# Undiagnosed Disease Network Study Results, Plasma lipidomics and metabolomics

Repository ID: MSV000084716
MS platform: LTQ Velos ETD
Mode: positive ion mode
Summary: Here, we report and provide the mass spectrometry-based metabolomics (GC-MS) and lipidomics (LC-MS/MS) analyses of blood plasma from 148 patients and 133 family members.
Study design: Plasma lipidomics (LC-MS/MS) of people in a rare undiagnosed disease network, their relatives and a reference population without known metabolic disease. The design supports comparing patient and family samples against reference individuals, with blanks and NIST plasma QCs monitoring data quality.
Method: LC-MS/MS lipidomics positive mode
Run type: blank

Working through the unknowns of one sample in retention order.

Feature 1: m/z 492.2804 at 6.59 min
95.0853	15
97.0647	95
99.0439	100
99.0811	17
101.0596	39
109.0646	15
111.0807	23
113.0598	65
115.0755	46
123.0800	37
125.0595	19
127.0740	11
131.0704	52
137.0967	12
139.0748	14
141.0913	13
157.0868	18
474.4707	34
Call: Small ions: 141.0913 C8H13O2+, 131.0704 C6H11O3+, 125.0595 C7H9O2+, 115.0755 C6H11O2+, 113.0598 C6H9O2+, 111.0807 C7H11O+, 109.0646 C7H9O+, 101.0596 C5H9O2+, 99.0439 C5H7O2+, 97.0647 C6H9O+, 95.0853 C7H11+.

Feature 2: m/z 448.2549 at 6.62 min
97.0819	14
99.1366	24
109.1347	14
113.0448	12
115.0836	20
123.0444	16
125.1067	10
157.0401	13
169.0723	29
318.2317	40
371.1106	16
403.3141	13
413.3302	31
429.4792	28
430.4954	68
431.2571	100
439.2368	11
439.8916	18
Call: Small ions: 169.0723 C6H9N4O2+, 123.0444 C7H7O2+.

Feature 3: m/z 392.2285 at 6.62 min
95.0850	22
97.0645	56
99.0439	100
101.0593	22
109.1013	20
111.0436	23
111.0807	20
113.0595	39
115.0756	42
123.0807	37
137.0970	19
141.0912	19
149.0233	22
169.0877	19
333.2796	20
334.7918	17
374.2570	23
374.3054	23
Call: Small ions: 141.0912 C8H13O2+, 123.0807 C8H11O+, 115.0756 C6H11O2+, 113.0595 C6H9O2+, 111.0807 C7H11O+, 111.0436 C6H7O2+, 109.1013 C8H13+, 101.0593 C5H9O2+, 99.0439 C5H7O2+, 97.0645 C6H9O+.

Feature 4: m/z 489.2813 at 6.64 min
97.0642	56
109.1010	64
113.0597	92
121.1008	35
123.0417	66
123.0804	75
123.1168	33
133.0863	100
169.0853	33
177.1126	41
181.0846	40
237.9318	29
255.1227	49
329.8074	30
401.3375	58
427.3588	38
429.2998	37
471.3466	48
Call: Small ions: 133.0863 C6H13O3+, 123.1168 C9H15+, 123.0804 C8H11O+, 121.1008 C9H13+, 113.0597 C6H9O2+, 109.1010 C8H13+. Often a marker: 133.0863 (polyethylene glycol unit); isomers are possible.

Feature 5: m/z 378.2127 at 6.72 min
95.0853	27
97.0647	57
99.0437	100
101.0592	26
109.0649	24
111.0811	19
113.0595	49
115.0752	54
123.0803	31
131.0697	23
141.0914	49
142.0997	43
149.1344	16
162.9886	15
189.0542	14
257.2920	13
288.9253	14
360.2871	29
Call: Small ions: 141.0914 C8H13O2+, 123.0803 C8H11O+, 115.0752 C6H11O2+, 113.0595 C6H9O2+, 109.0649 C7H9O+, 99.0437 C5H7O2+, 97.0647 C6H9O+, 95.0853 C7H11+.

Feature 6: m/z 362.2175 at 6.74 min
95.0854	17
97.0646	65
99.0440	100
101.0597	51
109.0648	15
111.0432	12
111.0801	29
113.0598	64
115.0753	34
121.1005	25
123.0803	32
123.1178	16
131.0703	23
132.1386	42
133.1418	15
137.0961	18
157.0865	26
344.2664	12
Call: Small ions: 157.0865 C8H13O3+, 137.0961 C9H13O+, 132.1386 C7H18NO+, 131.0703 C6H11O3+, 123.0803 C8H11O+, 115.0753 C6H11O2+, 113.0598 C6H9O2+, 111.0801 C7H11O+, 109.0648 C7H9O+, 101.0597 C5H9O2+, 99.0440 C5H7O2+, 97.0646 C6H9O+, 95.0854 C7H11+.

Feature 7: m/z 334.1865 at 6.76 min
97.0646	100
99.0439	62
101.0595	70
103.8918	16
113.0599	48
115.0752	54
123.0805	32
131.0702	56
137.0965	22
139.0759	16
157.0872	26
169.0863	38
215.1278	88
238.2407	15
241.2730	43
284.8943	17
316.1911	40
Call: Small ions: 169.0863 C9H13O3+, 137.0965 C9H13O+, 131.0702 C6H11O3+, 123.0805 C8H11O+, 115.0752 C6H11O2+, 113.0599 C6H9O2+, 101.0595 C5H9O2+, 99.0439 C5H7O2+, 97.0646 C6H9O+.

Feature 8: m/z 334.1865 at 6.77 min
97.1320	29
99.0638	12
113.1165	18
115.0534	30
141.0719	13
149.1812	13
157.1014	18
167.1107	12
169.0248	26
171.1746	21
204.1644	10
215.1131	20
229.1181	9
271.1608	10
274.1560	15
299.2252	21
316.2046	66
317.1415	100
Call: Small ions: 171.1746 C11H23O+.

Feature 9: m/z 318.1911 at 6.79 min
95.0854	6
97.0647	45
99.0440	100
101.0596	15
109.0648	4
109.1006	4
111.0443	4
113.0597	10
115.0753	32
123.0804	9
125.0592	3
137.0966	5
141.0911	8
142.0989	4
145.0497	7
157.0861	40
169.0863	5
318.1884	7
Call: Small ions: 157.0861 C8H13O3+, 145.0497 C6H9O4+, 141.0911 C8H13O2+, 137.0966 C9H13O+, 123.0804 C8H11O+, 115.0753 C6H11O2+, 113.0597 C6H9O2+, 101.0596 C5H9O2+, 99.0440 C5H7O2+, 97.0647 C6H9O+, 95.0854 C7H11+.

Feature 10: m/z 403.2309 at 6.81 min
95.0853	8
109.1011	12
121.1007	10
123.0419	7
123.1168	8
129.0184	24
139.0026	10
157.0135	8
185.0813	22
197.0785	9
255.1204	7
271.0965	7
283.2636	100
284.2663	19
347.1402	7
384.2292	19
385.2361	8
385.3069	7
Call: Small ions: 157.0135 C6H5O5+, 129.0184 C5H5O4+, 123.1168 C9H15+, 109.1011 C8H13+, 95.0853 C7H11+.

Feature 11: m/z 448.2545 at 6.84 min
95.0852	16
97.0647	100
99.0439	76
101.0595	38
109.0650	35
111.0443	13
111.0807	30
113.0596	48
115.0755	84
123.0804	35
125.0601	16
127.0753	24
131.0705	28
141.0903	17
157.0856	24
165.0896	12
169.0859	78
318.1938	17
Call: Small ions: 157.0856 C8H13O3+, 131.0705 C6H11O3+, 127.0753 C7H11O2+, 125.0601 C7H9O2+, 123.0804 C8H11O+, 115.0755 C6H11O2+, 113.0596 C6H9O2+, 111.0807 C7H11O+, 111.0443 C6H7O2+, 109.0650 C7H9O+, 101.0595 C5H9O2+, 99.0439 C5H7O2+, 97.0647 C6H9O+, 95.0852 C7H11+.

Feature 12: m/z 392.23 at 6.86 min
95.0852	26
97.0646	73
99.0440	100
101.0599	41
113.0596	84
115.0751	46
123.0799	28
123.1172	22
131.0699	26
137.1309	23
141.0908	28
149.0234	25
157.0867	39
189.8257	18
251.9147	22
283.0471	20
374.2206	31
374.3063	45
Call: Small ions: 141.0908 C8H13O2+, 123.1172 C9H15+, 115.0751 C6H11O2+, 113.0596 C6H9O2+, 101.0599 C5H9O2+, 99.0440 C5H7O2+, 97.0646 C6H9O+, 95.0852 C7H11+.

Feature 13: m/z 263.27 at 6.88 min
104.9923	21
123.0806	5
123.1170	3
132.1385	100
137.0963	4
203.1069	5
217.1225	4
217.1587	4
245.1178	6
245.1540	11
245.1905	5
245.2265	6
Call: The ion at 132.1385 would be the monomer if this is a proton-bound dimer. Small ions: 132.1385 C7H18NO+.

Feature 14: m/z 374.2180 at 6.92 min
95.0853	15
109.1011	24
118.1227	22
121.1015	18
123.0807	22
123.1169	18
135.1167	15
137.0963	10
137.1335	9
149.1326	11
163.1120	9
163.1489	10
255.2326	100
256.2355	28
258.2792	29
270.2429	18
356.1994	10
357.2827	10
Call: Small ions: 163.1120 C11H15O+, 149.1326 C11H17+, 137.0963 C9H13O+, 135.1167 C10H15+, 123.1169 C9H15+, 123.0807 C8H11O+, 121.1015 C9H13+, 118.1227 C6H16NO+, 109.1011 C8H13+, 95.0853 C7H11+.

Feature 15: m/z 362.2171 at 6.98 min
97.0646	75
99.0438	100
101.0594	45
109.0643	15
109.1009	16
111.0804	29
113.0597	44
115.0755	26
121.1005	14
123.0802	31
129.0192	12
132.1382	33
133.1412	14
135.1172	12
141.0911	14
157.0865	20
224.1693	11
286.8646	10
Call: Small ions: 141.0911 C8H13O2+, 135.1172 C10H15+, 132.1382 C7H18NO+, 123.0802 C8H11O+, 115.0755 C6H11O2+, 113.0597 C6H9O2+, 111.0804 C7H11O+, 109.1009 C8H13+, 101.0594 C5H9O2+, 99.0438 C5H7O2+, 97.0646 C6H9O+.
